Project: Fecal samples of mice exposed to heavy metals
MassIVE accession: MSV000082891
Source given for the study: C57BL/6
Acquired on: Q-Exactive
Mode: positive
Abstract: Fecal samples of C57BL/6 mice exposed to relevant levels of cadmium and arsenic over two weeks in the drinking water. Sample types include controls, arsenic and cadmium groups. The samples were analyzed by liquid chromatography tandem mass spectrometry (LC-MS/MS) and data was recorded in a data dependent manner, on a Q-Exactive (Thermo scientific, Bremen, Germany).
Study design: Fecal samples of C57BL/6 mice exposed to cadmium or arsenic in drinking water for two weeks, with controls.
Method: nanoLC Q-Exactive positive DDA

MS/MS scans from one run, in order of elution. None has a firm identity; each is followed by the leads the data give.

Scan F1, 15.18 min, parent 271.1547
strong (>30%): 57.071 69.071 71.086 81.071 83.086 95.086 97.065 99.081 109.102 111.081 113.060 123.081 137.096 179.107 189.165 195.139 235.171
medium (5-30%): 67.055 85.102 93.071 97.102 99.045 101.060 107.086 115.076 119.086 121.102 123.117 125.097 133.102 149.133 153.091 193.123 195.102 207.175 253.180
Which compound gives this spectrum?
C14H23O5+; most likely C14H22O5 as [M+H]+. No structure assigned. Confidence 0.74.
Peak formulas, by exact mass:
  57.071 = C4H9+
  67.055 = C5H7+
  69.071 = C5H9+
  71.086 = C5H11+
  81.071 = C6H9+
  83.086 = C6H11+
  85.102 = C6H13+
  93.071 = C7H9+
  95.086 = C7H11+
  97.065 = C6H9O+
  97.102 = C7H13+
  99.045 = C5H7O2+
  99.081 = C6H11O+
  101.060 = C5H9O2+
  107.086 = C8H11+
  109.102 = C8H13+
  111.081 = C7H11O+
  113.060 = C6H9O2+
  115.076 = C6H11O2+
  119.086 = C9H11+
  121.102 = C9H13+
  123.081 = C8H11O+
  123.117 = C9H15+
  125.097 = C8H13O+
  133.102 = C10H13+
  137.096 = C9H13O+
  149.133 = C11H17+
  153.091 = C9H13O2+
  179.107 = C11H15O2+ (loss of C3H8O3)
  193.123 = C12H17O2+ (loss of C2H6O3)
  195.102 = C11H15O3+ (loss of C3H8O2)
  195.139 = C12H19O2+ (loss of C2H4O3)

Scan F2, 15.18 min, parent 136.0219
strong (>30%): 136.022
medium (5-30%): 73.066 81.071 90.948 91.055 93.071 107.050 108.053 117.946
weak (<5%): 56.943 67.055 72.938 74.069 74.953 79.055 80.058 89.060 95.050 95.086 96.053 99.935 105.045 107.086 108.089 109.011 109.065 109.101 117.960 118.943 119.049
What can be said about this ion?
Ion formula probably C7H6NS+. This spectrum alone may not be enough to confirm it.

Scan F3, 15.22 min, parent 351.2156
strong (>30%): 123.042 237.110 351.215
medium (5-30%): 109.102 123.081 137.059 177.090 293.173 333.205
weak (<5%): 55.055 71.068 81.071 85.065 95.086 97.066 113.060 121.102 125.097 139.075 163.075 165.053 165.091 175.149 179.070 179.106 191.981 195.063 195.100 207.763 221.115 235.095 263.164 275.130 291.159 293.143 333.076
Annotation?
Neutral losses: H2O to 333.205. Fragments with one fitting formula: 125.097 C8H13O+, 123.081 C8H11O+, 121.102 C9H13+, 113.060 C6H9O2+, 109.102 C8H13+, 97.066 C6H9O+, 95.086 C7H11+, 85.065 C5H9O+, 81.071 C6H9+, 55.055 C4H7+. Ranked ion formulas (unconfirmed): C18H32NaO5+, score 0.39.

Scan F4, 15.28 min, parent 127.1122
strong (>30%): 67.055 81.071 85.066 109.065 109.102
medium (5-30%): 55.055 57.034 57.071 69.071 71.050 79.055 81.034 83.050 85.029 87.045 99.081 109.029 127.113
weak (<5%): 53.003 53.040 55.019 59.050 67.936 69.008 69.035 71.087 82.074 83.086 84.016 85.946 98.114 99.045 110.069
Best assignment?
C8H15O+; most likely C8H14O as [M+H]+. No structure assigned. Confidence 0.86.
Peak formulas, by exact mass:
  55.055 = C4H7+ (loss of C4H8O)
  57.034 = C3H5O+ (loss of C5H10)
  57.071 = C4H9+ (loss of C4H6O)
  67.055 = C5H7+ (loss of C3H8O)
  69.071 = C5H9+ (loss of C3H6O)
  71.050 = C4H7O+ (loss of C4H8)
  79.055 = C6H7+ (loss of C2H8O)
  81.071 = C6H9+ (loss of C2H6O)
  83.050 = C5H7O+ (loss of C3H8)
  85.066 = C5H9O+ (loss of C3H6)
  99.081 = C6H11O+ (loss of C2H4)
  109.102 = C8H13+ (loss of H2O)
  127.113 = precursor

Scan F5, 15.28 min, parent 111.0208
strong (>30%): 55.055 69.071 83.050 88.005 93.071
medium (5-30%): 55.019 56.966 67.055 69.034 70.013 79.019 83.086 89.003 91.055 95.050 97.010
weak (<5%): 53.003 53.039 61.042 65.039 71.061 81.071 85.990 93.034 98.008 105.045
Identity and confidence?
Fragments with one fitting formula: 55.019 C3H3O+.

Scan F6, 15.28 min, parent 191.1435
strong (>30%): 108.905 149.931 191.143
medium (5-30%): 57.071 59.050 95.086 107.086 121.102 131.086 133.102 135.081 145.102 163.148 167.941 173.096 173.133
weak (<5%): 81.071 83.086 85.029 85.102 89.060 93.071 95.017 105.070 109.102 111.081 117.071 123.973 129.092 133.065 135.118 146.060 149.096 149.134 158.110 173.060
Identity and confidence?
C13H19O+; most likely C13H18O as [M+H]+. No structure assigned. Much of the strong signal is not assigned to this ion.

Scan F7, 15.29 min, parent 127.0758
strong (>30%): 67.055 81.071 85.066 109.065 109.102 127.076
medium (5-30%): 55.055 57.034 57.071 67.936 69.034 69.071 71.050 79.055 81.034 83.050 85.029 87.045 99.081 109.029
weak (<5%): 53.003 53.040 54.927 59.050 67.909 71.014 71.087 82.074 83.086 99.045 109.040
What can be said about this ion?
C7H11O2+; most likely C7H10O2 as [M+H]+. No structure assigned. Confidence 0.87.
Peak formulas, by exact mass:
  55.055 = C4H7+ (loss of C3H4O2)
  57.034 = C3H5O+ (loss of C4H6O)
  57.071 = C4H9+ (loss of C3H2O2)
  67.055 = C5H7+ (loss of C2H4O2)
  69.034 = C4H5O+ (loss of C3H6O)
  69.071 = C5H9+ (loss of C2H2O2)
  71.050 = C4H7O+ (loss of C3H4O)
  79.055 = C6H7+ (loss of CH4O2)
  81.034 = C5H5O+ (loss of C2H6O)
  81.071 = C6H9+ (loss of CH2O2)
  83.050 = C5H7O+ (loss of C2H4O)
  85.029 = C4H5O2+ (loss of C3H6)
  85.066 = C5H9O+ (loss of C2H2O)
  87.045 = C4H7O2+ (loss of C3H4)
  99.081 = C6H11O+ (loss of CO)
  109.065 = C7H9O+ (loss of H2O)
  127.076 = precursor

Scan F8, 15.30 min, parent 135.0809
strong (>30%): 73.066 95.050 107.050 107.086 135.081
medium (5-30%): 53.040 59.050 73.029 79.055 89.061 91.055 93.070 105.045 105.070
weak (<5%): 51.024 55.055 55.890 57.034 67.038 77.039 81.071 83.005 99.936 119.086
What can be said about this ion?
Ion formula C9H11O+; adduct and structure open. Confidence 1.00.
Peak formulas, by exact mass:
  53.040 = C4H5+ (loss of C5H6O)
  59.050 = C3H7O+ (loss of C6H4)
  79.055 = C6H7+ (loss of C3H4O)
  91.055 = C7H7+ (loss of C2H4O)
  93.070 = C7H9+ (loss of C2H2O)
  95.050 = C6H7O+ (loss of C3H4)
  105.070 = C8H9+ (loss of CH2O)
  107.050 = C7H7O+ (loss of C2H4)
  107.086 = C8H11+ (loss of CO)
  135.081 = precursor
Possible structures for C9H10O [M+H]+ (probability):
  5% Cinnamic alcohol, OCC=Cc1ccccc1
  5% Allyl phenyl ether, C=CCOc1ccccc1
  90% not listed

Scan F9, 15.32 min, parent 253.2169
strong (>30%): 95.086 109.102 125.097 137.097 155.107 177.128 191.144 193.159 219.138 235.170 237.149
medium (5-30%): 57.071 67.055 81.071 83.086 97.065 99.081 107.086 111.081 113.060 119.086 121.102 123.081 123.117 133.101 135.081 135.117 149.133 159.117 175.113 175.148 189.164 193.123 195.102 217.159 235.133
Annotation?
Ion formula probably C16H29O2+. Confidence 0.84.
Peak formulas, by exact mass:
  57.071 = C4H9+
  67.055 = C5H7+
  81.071 = C6H9+
  83.086 = C6H11+
  95.086 = C7H11+
  97.065 = C6H9O+
  99.081 = C6H11O+
  107.086 = C8H11+
  109.102 = C8H13+
  111.081 = C7H11O+
  113.060 = C6H9O2+
  119.086 = C9H11+
  121.102 = C9H13+
  123.081 = C8H11O+
  123.117 = C9H15+
  125.097 = C8H13O+
  133.101 = C10H13+
  135.081 = C9H11O+
  135.117 = C10H15+
  137.097 = C9H13O+
  149.133 = C11H17+
  155.107 = C9H15O2+ (loss of C7H14)
  175.148 = C13H19+ (loss of C3H10O2)
  189.164 = C14H21+ (loss of C2H8O2)
  191.144 = C13H19O+ (loss of C3H10O)
  193.159 = C13H21O+ (loss of C3H8O)

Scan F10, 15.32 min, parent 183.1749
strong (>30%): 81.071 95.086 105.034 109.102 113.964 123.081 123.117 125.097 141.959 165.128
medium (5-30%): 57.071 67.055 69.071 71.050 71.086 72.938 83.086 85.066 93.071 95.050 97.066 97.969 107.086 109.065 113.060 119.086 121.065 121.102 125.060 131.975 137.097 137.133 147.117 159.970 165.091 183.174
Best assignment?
C12H23O+; most likely C12H22O as [M+H]+. No structure assigned.

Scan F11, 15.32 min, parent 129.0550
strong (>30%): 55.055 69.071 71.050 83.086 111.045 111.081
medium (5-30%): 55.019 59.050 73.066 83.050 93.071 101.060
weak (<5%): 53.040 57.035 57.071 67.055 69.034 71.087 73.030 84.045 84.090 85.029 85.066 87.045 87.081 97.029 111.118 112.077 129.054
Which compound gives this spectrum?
Ion formula C6H9O3+; adduct and structure open. Confidence 0.99.
Peak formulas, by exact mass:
  55.019 = C3H3O+ (loss of C3H6O2)
  55.055 = C4H7+ (loss of C2H2O3)
  59.050 = C3H7O+ (loss of C3H2O2)
  71.050 = C4H7O+ (loss of C2H2O2)
  73.066 = C4H9O+ (loss of C2O2)
  83.050 = C5H7O+ (loss of CH2O2)
  101.060 = C5H9O2+ (loss of CO)
  111.045 = C6H7O2+ (loss of H2O)
  129.054 = precursor

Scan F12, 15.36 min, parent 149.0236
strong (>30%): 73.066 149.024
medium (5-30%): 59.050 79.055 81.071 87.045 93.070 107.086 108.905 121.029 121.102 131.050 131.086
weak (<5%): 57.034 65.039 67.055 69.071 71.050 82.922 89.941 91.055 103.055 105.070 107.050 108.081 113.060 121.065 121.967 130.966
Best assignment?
Ion formula C8H5O3+; adduct and structure open. This scan alone may not settle the call.

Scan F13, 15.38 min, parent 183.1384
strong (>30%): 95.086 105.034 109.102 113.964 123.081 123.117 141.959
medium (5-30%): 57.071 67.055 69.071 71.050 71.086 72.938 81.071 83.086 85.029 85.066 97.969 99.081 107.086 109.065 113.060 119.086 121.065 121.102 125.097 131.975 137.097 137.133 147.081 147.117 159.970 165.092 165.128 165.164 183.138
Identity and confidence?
C11H19O2+; most likely C11H18O2 as [M+H]+. No structure assigned. Confidence 0.91.
Peak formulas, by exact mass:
  57.071 = C4H9+
  67.055 = C5H7+
  69.071 = C5H9+
  71.050 = C4H7O+
  71.086 = C5H11+
  81.071 = C6H9+
  83.086 = C6H11+
  85.029 = C4H5O2+ (loss of C7H14)
  85.066 = C5H9O+ (loss of C6H10O)
  95.086 = C7H11+ (loss of C4H8O2)
  99.081 = C6H11O+ (loss of C5H8O)
  107.086 = C8H11+ (loss of C3H8O2)
  109.065 = C7H9O+ (loss of C4H10O)
  109.102 = C8H13+ (loss of C3H6O2)
  113.060 = C6H9O2+ (loss of C5H10)
  119.086 = C9H11+ (loss of C2H8O2)
  121.065 = C8H9O+ (loss of C3H10O)
  121.102 = C9H13+ (loss of C2H6O2)
  123.081 = C8H11O+ (loss of C3H8O)
  123.117 = C9H15+ (loss of C2H4O2)
  125.097 = C8H13O+ (loss of C3H6O)
  137.097 = C9H13O+ (loss of C2H6O)
  137.133 = C10H17+ (loss of CH2O2)
  147.117 = C11H15+ (loss of 2 H2O)
  165.128 = C11H17O+ (loss of H2O)
  183.138 = precursor

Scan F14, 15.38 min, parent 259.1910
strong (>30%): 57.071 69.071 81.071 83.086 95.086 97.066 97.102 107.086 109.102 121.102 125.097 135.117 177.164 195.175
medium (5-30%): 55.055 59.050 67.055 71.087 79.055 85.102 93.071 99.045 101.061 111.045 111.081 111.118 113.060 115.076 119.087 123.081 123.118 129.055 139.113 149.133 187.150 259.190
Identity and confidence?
Likely Tetradecanedioic acid, O=C(O)CCCCCCCCCCCCC(=O)O or a close isomer (C14H26O4, [M+H]+). Likely class: Fatty Acyls. Confidence 0.70.
Peak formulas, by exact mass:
  55.055 = C4H7+
  57.071 = C4H9+
  59.050 = C3H7O+
  67.055 = C5H7+
  69.071 = C5H9+
  71.087 = C5H11+
  79.055 = C6H7+
  81.071 = C6H9+
  83.086 = C6H11+
  85.102 = C6H13+
  93.071 = C7H9+
  95.086 = C7H11+
  97.066 = C6H9O+
  97.102 = C7H13+
  99.045 = C5H7O2+
  101.061 = C5H9O2+
  107.086 = C8H11+
  109.102 = C8H13+
  111.045 = C6H7O2+
  111.081 = C7H11O+
  111.118 = C8H15+
  113.060 = C6H9O2+
  115.076 = C6H11O2+
  119.087 = C9H11+
  121.102 = C9H13+
  123.081 = C8H11O+
  123.118 = C9H15+
  125.097 = C8H13O+
  129.055 = C6H9O3+
  135.117 = C10H15+
  139.113 = C9H15O+
  149.133 = C11H17+
  177.164 = C13H21+ (loss of CH6O4)
  187.150 = C14H19+ (loss of H8O4)
  195.175 = C13H23O+ (loss of CH2O2 + H2O)
  259.190 = precursor
Possible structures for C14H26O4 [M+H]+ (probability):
  70% Tetradecanedioic acid, O=C(O)CCCCCCCCCCCCC(=O)O
  30% not listed

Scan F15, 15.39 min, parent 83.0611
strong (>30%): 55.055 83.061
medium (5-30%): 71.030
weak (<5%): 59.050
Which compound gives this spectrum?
Ion formula C4H7N2+; adduct and structure open. This scan alone may not settle the call.

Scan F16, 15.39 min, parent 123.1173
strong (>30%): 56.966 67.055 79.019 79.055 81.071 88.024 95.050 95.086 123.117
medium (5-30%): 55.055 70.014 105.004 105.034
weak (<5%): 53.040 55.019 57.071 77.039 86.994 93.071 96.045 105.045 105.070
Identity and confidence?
Ion formula C9H15+; adduct and structure open. This scan alone may not settle the call. Confidence 0.98.
Peak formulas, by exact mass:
  55.055 = C4H7+ (loss of C5H8)
  67.055 = C5H7+ (loss of C4H8)
  79.055 = C6H7+ (loss of C3H8)
  81.071 = C6H9+ (loss of C3H6)
  93.071 = C7H9+ (loss of C2H6)
  95.086 = C7H11+ (loss of C2H4)
  123.117 = precursor
